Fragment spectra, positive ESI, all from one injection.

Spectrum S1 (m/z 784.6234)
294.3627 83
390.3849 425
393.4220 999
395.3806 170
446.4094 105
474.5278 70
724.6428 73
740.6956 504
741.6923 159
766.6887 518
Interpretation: Best ion formula, uncertain: C45H87NO7P+. This scan alone may not settle the call. Some main peaks are unassigned, so the spectrum may be mixed. Retention time: 24.3 min.

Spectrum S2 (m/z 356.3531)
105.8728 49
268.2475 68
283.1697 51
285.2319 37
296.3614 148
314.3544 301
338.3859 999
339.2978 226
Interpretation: Ion formula C22H46NO2+; adduct and structure open. This scan alone may not settle the call. Some main peaks are unassigned, so the spectrum may be mixed. Retention time: 24.2 min.

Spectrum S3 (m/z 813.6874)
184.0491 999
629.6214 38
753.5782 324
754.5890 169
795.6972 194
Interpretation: Best ion formula, uncertain: C47H94N2O6P+. Retention time: 23.3 min.

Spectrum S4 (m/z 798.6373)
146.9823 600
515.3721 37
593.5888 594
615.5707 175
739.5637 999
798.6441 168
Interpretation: Likely the lipid PC O-36:0 (C44H90NO7P, [M+Na]+). Retention time: 24.1 min.
Peak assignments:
  m/z 146.9823 C2H5NaO4P+
  m/z 593.5888 C39H77O3+
  m/z 615.5707 C39H76NaO3+ (loss of C5H14NO4P)
  m/z 739.5637 C41H81NaO7P+ (loss of C3H9N)
  m/z 798.6441 precursor

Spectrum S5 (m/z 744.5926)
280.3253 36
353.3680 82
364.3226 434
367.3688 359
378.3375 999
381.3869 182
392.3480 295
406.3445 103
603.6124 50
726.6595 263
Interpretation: C42H83NO7P+; most likely C42H82NO7P as [M+H]+. No structure assigned. This scan alone may not settle the call. Retention time: 23.6 min.
Peak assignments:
  m/z 364.3226 C23H42NO2+
  m/z 378.3375 C24H44NO2+
  m/z 406.3445 C26H46O3+•

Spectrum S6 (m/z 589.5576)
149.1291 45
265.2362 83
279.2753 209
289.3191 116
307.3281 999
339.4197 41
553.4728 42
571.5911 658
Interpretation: Best ion formula, uncertain: C39H73O3+. This scan alone may not settle the call. Some main peaks are unassigned, so the spectrum may be mixed. Retention time: 23.2 min.

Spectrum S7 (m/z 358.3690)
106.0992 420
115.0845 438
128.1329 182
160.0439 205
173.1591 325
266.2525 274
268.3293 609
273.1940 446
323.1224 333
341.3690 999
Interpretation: Best ion formula, uncertain: C22H48NO2+. This scan alone may not settle the call. Retention time: 23.6 min.

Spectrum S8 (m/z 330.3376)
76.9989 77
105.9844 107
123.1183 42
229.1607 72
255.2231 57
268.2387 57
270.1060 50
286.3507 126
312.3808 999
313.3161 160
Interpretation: Best ion formula, uncertain: C20H44NO2+. Some main peaks are unassigned, so the spectrum may be mixed. Retention time: 24.0 min.

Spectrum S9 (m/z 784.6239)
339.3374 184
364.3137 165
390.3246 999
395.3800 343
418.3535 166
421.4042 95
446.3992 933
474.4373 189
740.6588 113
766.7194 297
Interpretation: Best ion formula, uncertain: C45H87NO7P+. Retention time: 24.1 min.

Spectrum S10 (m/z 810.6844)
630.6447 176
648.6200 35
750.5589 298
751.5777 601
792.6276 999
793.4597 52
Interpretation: Best ion formula, uncertain: C48H92NO8+. This scan alone may not settle the call. Some main peaks are unassigned, so the spectrum may be mixed. Retention time: 23.6 min.

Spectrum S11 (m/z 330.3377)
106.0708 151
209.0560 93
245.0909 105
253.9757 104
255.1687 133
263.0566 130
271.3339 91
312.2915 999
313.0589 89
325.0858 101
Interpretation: Best ion formula, uncertain: C20H44NO2+. Some main peaks are unassigned, so the spectrum may be mixed. Retention time: 24.3 min.

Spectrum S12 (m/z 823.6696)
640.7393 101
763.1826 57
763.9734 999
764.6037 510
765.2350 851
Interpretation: Ion formula C46H93N2NaO6P+; adduct and structure open. This scan alone may not settle the call. Some main peaks are unassigned, so the spectrum may be mixed. Retention time: 24.0 min.

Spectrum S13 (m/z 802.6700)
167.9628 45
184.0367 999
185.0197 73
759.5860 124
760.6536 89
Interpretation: C46H93NO7P+; most likely C46H92NO7P as [M+H]+. No structure assigned. This scan alone may not settle the call. Retention time: 24.1 min.
Peak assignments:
  m/z 184.0367 C4H11NO5P+

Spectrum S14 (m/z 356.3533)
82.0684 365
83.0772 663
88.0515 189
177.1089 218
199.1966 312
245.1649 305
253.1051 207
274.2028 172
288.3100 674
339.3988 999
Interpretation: Best ion formula, uncertain: C22H46NO2+. Some main peaks are unassigned, so the spectrum may be mixed. Retention time: 24.1 min.

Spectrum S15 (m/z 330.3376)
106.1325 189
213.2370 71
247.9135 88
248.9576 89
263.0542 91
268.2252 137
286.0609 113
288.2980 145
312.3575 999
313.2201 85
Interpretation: Best ion formula, uncertain: C20H44NO2+. Some main peaks are unassigned, so the spectrum may be mixed. Retention time: 24.1 min.

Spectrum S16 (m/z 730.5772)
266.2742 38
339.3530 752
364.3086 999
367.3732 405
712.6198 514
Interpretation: Best ion formula, uncertain: C41H81NO7P+. This scan alone may not settle the call. Some main peaks are unassigned, so the spectrum may be mixed. Retention time: 23.2 min.

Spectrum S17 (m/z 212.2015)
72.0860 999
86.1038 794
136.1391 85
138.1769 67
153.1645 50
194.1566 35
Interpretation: Best ion formula, uncertain: C13H26NO+. This scan alone may not settle the call. Some main peaks are unassigned, so the spectrum may be mixed. Retention time: 24.0 min.

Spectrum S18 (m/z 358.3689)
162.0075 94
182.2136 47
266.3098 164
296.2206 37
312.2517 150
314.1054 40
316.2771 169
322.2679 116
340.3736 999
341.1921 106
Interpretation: Best ion formula, uncertain: C22H48NO2+. Retention time: 23.7 min.

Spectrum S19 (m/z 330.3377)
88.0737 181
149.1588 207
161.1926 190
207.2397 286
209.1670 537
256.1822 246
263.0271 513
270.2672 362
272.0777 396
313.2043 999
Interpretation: Best ion formula, uncertain: C20H44NO2+. Some main peaks are unassigned, so the spectrum may be mixed. Retention time: 23.5 min.

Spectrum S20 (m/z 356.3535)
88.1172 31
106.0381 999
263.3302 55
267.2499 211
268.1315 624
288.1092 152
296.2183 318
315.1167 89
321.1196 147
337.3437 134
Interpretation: Best ion formula, uncertain: C22H46NO2+. Some main peaks are unassigned, so the spectrum may be mixed. Retention time: 23.8 min.

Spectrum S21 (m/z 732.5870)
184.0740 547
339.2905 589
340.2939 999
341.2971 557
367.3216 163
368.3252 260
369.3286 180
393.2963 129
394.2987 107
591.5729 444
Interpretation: Formula: undetermined. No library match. Retention time: 23.2 min.

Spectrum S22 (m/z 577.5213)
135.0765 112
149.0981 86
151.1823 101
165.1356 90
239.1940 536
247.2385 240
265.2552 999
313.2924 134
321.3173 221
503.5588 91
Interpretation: Best ion formula, uncertain: C37H69O4+. This scan alone may not settle the call. Retention time: 23.4 min.

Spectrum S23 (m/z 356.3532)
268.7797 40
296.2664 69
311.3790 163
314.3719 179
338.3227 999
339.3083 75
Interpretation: Ion formula C22H46NO2+; adduct and structure open. This scan alone may not settle the call. Some main peaks are unassigned, so the spectrum may be mixed. Retention time: 23.3 min.

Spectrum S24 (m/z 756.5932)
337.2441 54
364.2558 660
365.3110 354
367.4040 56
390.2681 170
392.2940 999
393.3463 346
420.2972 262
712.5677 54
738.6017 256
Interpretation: Ion formula C43H83NO7P+; adduct and structure open. Retention time: 23.4 min.

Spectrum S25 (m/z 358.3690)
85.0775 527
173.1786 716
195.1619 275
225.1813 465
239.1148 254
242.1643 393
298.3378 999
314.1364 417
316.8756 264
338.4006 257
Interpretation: Best ion formula, uncertain: C22H48NO2+. Retention time: 23.4 min.

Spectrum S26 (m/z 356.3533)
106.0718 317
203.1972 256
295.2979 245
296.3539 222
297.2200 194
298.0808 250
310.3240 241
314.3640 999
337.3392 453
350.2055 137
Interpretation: Best ion formula, uncertain: C22H46NO2+. Retention time: 23.6 min.

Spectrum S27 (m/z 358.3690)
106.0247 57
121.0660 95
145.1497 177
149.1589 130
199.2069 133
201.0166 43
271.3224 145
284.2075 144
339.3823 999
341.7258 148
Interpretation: Best ion formula, uncertain: C22H48NO2+. Retention time: 23.1 min.

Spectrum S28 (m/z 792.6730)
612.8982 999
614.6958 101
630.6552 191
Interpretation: Ion formula C48H90NO7+; adduct and structure open. This scan alone may not settle the call. Some main peaks are unassigned, so the spectrum may be mixed. Retention time: 23.7 min.

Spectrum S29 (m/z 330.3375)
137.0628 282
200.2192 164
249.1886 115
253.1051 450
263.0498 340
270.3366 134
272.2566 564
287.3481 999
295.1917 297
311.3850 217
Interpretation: Best ion formula, uncertain: C20H44NO2+. This scan alone may not settle the call. Some main peaks are unassigned, so the spectrum may be mixed. Retention time: 23.7 min.

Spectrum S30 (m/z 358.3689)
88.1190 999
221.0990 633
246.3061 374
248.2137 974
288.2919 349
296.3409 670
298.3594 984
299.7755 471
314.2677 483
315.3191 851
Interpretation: Best ion formula, uncertain: C22H48NO2+. Retention time: 24.2 min.

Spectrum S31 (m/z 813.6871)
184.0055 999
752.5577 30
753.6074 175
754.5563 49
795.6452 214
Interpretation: Best ion formula, uncertain: C47H94N2O6P+. This scan alone may not settle the call. Retention time: 23.5 min.

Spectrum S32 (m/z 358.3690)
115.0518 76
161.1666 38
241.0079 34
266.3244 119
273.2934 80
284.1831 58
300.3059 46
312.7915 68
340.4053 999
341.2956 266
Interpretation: Best ion formula, uncertain: C22H48NO2+. Some main peaks are unassigned, so the spectrum may be mixed. Retention time: 23.9 min.

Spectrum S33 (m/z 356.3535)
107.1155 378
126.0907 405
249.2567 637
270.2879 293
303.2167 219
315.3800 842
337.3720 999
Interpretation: Best ion formula, uncertain: C22H46NO2+. Retention time: 23.2 min.

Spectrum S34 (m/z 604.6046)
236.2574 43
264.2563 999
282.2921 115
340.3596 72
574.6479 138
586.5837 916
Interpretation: Ion formula C40H78NO2+; adduct and structure open. This scan alone may not settle the call. Some main peaks are unassigned, so the spectrum may be mixed. Retention time: 23.7 min.

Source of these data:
Sample origin: Homo sapiens
Instrument: LTQ Orbitrap Velos
This injection: strain: HEK293T; time: 48 h; material: cells; treatment: viral protein NSP9 plasmid
Data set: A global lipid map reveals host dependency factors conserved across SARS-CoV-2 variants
